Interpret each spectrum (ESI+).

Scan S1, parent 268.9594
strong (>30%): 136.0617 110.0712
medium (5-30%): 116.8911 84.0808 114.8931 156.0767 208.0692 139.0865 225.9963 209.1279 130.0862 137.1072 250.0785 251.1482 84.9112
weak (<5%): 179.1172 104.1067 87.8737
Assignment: Unknown. Eluted at 15 s.

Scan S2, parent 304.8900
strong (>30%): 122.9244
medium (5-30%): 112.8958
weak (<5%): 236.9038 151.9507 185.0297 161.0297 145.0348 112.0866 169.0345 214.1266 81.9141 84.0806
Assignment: Likely inorganic or metal-containing ion. Eluted at 14 s.

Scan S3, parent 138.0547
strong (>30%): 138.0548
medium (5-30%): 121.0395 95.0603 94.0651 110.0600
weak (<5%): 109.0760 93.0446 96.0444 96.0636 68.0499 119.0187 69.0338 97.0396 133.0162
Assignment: Ion formula C7H8NO2+; adduct and structure open. Eluted at 16 s.

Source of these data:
Organism or sample type: Homo sapiens
Instrument: Q Exactive
Preparation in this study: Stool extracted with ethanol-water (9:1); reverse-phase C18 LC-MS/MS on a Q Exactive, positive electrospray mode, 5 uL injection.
Study design: Human stool metabolomics from healthy adults sampled at baseline and during sleep restriction or sleep loss. Samples were collected at two visits, with repeated injections of each sample. Blanks, wash runs and a standard mix serve as controls.
Time: visit 1
Treatment: sleep restriction/sleep loss
Material: stool
Extract: ethanol-water (9:1)
Method: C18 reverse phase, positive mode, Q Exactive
Title: ONR Primary - Stool
